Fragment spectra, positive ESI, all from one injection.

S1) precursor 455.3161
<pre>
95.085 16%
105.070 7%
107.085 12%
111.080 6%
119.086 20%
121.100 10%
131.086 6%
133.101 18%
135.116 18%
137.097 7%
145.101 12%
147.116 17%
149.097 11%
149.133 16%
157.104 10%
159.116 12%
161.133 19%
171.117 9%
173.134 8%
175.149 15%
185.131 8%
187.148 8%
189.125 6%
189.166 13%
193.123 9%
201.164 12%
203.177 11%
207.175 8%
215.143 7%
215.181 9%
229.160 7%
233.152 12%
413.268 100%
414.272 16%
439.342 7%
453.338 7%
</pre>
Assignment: Ion formula C29H43O4+; adduct and structure open. This scan alone may not settle the call. Retention 362 s.
Peaks: 413.268 = C26H37O4+ (loss of C3H6); 229.160 = C16H21O+; 215.143 = C15H19O+; 207.175 = C14H23O+; 201.164 = C15H21+; 193.123 = C12H17O2+; 187.148 = C14H19+; 175.149 = C13H19+; 171.117 = C13H15+; 161.133 = C12H17+; 159.116 = C12H15+; 149.133 = C11H17+; 149.097 = C10H13O+; 147.116 = C11H15+; 145.101 = C11H13+; 133.101 = C10H13+; 131.086 = C10H11+; 119.086 = C9H11+; 111.080 = C7H11O+; 107.085 = C8H11+; 105.070 = C8H9+; 95.085 = C7H11+

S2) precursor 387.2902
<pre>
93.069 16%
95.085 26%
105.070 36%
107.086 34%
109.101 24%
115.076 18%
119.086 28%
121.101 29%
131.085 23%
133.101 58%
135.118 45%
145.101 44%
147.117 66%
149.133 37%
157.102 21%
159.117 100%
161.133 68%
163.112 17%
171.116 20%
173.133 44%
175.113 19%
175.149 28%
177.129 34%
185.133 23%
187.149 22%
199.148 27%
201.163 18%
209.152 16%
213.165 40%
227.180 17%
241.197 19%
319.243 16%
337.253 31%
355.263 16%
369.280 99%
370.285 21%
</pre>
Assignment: [M+H-2H2O]+ of C25H42O5; probably COC(=O)CCC(C)C1CCC2C3C(O)C(O)C4CC(O)CCC4(C)C3CCC12C or a near isomer. Class: Steroids and steroid derivatives. Retention 349 s.
Possible structures (probability): COC(=O)CCC(C)C1CCC2C3C(O)C(O)C4CC(O)CCC4(C)C3CCC12C as [M+H-2H2O]+: 23%; COC(=O)CCC(C)C1CCC2C3C(O)CC4(O)CC(O)CCC4(C)C3CCC12C as [M+H-2H2O]+: 8%; COC(=O)CCC(C)C1CCC2C3CC(=O)C4CC(O)CCC4(C)C3CCC12C as [M+H-H2O]+: 4%; not listed: 65%
Peaks: 369.280 = C25H37O2+ (loss of H2O); 355.263 = C24H35O2+ (loss of CH4O); 337.253 = C24H33O+ (loss of CH6O2); 319.243 = C24H31+ (loss of CH8O3); 227.180 = C17H23+ (loss of C8H16O3); 213.165 = C16H21+ (loss of C9H18O3); 201.163 = C15H21+ (loss of C10H18O3); 199.148 = C15H19+ (loss of C10H20O3); 187.149 = C14H19+; 185.133 = C14H17+; 177.129 = C12H17O+; 175.149 = C13H19+; 173.133 = C13H17+; 171.116 = C13H15+; 163.112 = C11H15O+; 161.133 = C12H17+; 159.117 = C12H15+; 157.102 = C12H13+; 149.133 = C11H17+; 147.117 = C11H15+; 145.101 = C11H13+; 135.118 = C10H15+; 133.101 = C10H13+; 131.085 = C10H11+; 121.101 = C9H13+; 119.086 = C9H11+; 115.076 = C6H11O2+; 109.101 = C8H13+; 107.086 = C8H11+; 105.070 = C8H9+; 95.085 = C7H11+; 93.069 = C7H9+

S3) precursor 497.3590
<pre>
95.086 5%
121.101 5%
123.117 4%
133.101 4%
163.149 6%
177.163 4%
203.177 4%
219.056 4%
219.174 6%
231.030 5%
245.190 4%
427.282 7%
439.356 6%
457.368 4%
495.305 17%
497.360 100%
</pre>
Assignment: Best ion formula, uncertain: C30H50NaO4+. This scan alone may not settle the call. Retention 400 s.
Peaks: 497.360 = precursor; 427.282 = C25H40NaO4+ (loss of C5H10); 245.190 = C17H25O+; 219.174 = C15H23O+; 177.163 = C13H21+; 163.149 = C12H19+; 133.101 = C10H13+; 123.117 = C9H15+; 121.101 = C9H13+; 95.086 = C7H11+

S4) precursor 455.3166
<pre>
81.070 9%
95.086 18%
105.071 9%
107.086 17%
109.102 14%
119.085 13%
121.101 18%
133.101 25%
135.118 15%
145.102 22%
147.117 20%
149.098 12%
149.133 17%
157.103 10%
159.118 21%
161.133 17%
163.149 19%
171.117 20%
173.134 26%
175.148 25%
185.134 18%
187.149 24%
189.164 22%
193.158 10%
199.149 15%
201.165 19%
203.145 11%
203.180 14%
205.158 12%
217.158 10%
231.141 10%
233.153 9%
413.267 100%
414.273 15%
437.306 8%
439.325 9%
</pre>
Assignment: Ion formula C29H43O4+; adduct and structure open. This scan alone may not settle the call. Retention 359 s.
Peaks: 437.306 = C29H41O3+ (loss of H2O); 233.153 = C15H21O2+; 217.158 = C15H21O+; 203.180 = C15H23+; 199.149 = C15H19+; 193.158 = C13H21O+; 189.164 = C14H21+; 187.149 = C14H19+; 175.148 = C13H19+; 171.117 = C13H15+; 163.149 = C12H19+; 161.133 = C12H17+; 159.118 = C12H15+; 149.133 = C11H17+; 147.117 = C11H15+; 145.102 = C11H13+; 135.118 = C10H15+; 133.101 = C10H13+; 121.101 = C9H13+; 119.085 = C9H11+; 109.102 = C8H13+; 107.086 = C8H11+; 95.086 = C7H11+; 81.070 = C6H9+

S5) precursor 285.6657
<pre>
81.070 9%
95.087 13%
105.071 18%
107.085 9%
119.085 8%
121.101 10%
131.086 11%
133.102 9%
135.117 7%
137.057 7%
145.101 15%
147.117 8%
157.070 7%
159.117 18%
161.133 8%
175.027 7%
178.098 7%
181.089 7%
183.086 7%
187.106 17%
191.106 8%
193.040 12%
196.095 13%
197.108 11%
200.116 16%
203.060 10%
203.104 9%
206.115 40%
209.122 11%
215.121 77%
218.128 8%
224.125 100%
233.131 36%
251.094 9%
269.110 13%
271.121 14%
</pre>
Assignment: By mass alone: 81.070 C6H9+. Retention 311 s.

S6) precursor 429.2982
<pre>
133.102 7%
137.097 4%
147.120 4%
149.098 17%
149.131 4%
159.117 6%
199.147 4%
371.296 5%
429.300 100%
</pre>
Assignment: Best ion formula, uncertain: C25H42NaO4+. This scan alone may not settle the call. Retention 433 s.
Possible structures for C25H42O4 [M+Na]+ (probability): Homochenodeoxycholic acid, CC(CCCC(=O)O)C1CCC2C3C(O)CC4CC(O)CCC4(C)C3CCC12C: 4%; Methyl Deoxycholate, COC(=O)CCC(C)C1CCC2C3CCC4CC(O)CCC4(C)C3CC(O)C12C: 4%; COC(=O)CCC(C)C1CCC2C3C(O)CC4CC(O)CCC4(C)C3CCC12C: 3%; COC(=O)CCC(C)C1CCC2C3CC(O)C4CC(O)CCC4(C)C3CCC12C: 3%; not listed: 86%
Peaks: 429.300 = precursor; 371.296 = C25H39O2+ (loss of H3NaO2); 159.117 = C12H15+; 137.097 = C9H13O+; 133.102 = C10H13+

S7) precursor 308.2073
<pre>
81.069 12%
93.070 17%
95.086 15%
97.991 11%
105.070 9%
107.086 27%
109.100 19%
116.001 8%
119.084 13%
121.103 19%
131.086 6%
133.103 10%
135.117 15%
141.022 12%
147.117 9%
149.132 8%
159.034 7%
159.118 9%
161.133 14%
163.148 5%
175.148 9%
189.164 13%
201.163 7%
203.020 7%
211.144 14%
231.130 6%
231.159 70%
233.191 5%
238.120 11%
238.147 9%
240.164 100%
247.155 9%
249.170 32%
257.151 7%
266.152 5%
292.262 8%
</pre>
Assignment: By mass alone: 107.086 C8H11+, 105.070 C8H9+, 95.086 C7H11+, 93.070 C7H9+. Retention 452 s.

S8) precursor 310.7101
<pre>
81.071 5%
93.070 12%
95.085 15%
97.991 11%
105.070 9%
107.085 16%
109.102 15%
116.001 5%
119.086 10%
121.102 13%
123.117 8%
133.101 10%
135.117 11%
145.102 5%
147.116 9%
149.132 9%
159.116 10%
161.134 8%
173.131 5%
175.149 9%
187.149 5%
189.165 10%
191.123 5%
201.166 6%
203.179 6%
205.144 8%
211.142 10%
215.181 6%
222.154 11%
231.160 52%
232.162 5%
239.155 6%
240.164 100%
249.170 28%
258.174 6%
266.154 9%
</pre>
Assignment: By mass alone: 109.102 C8H13+, 107.085 C8H11+, 105.070 C8H9+, 95.085 C7H11+, 93.070 C7H9+. Retention 449 s.

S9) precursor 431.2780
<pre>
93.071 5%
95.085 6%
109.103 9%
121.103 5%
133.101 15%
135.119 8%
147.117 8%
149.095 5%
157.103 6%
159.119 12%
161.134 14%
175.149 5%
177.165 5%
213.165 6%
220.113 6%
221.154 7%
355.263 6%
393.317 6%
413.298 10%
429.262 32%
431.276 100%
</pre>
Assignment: Ion formula C24H40NaO5+; adduct and structure open. This scan alone may not settle the call. Retention 317 s.

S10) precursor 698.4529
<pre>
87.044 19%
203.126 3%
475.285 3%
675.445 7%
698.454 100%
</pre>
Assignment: Likely siloxane background ion. This scan alone may not settle the call. Retention 579 s.

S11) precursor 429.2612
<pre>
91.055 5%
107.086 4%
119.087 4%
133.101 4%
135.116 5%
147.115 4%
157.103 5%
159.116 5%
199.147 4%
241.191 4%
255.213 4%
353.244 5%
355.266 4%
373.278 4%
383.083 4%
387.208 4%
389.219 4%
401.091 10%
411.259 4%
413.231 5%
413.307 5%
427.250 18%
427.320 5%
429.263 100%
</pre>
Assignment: Ion formula C24H38NaO5+; adduct and structure open. This scan alone may not settle the call. Retention 312 s.

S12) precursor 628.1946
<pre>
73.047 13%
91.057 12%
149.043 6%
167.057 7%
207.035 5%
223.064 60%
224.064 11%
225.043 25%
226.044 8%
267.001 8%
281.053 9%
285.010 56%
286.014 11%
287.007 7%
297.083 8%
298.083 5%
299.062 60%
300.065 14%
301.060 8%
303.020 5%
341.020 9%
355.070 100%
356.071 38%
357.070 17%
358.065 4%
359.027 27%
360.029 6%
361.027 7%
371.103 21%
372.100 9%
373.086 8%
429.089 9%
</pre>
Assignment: Likely siloxane background ion. Retention 555 s.

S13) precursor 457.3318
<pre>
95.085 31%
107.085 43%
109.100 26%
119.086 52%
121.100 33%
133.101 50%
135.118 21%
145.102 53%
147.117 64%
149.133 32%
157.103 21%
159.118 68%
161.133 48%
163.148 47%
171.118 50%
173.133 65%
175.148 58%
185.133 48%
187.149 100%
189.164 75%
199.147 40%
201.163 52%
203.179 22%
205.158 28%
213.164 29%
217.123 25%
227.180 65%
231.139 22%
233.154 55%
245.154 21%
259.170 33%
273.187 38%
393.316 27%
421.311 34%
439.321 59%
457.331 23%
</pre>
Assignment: C29H45O4+; most likely C29H44O4 as [M+H]+. No structure assigned. Retention 329 s.
Possible structures for C29H44O4 [M+H]+ (probability): 30-Norhederagenin, C=C1CCC2(C(=O)O)CCC3(C)C(=CCC4C5(C)CCC(O)C(C)(CO)C5CCC43C)C2C1: 16%; CC1CCCC2(C(=O)O)CCC3(C)C(=CCC4C5(C)CC(O)C(=O)C(C)(C)C5CCC43C)C12: 4%; not listed: 80%
Peaks: 457.331 = precursor; 439.321 = C29H43O3+ (loss of H2O); 421.311 = C29H41O2+ (loss of 2 H2O); 393.316 = C28H41O+ (loss of CH2O2 + H2O); 259.170 = C17H23O2+ (loss of C12H22O2); 245.154 = C16H21O2+; 233.154 = C15H21O2+; 231.139 = C15H19O2+; 227.180 = C17H23+; 217.123 = C14H17O2+; 213.164 = C16H21+; 205.158 = C14H21O+; 203.179 = C15H23+; 201.163 = C15H21+; 189.164 = C14H21+; 187.149 = C14H19+; 185.133 = C14H17+; 175.148 = C13H19+; 173.133 = C13H17+; 171.118 = C13H15+; 163.148 = C12H19+; 161.133 = C12H17+; 149.133 = C11H17+; 147.117 = C11H15+; 145.102 = C11H13+; 135.118 = C10H15+; 133.101 = C10H13+; 121.100 = C9H13+; 119.086 = C9H11+; 107.085 = C8H11+; 95.085 = C7H11+

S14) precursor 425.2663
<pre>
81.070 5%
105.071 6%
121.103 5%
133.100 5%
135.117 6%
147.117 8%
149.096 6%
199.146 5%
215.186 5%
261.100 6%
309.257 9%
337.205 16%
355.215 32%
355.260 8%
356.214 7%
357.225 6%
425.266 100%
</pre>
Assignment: Best ion formula, uncertain: C25H38NaO4+. This scan alone may not settle the call. Retention 421 s.

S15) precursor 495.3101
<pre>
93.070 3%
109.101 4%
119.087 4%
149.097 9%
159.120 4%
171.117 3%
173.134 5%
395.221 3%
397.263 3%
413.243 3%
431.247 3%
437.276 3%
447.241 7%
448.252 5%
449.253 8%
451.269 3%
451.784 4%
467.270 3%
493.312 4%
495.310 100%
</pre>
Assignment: Best ion formula, uncertain: C29H44NaO5+. This ion alone may not settle the call. Retention 346 s.

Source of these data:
Organism or sample type: Mus musculus
MS platform: maXis
Preparation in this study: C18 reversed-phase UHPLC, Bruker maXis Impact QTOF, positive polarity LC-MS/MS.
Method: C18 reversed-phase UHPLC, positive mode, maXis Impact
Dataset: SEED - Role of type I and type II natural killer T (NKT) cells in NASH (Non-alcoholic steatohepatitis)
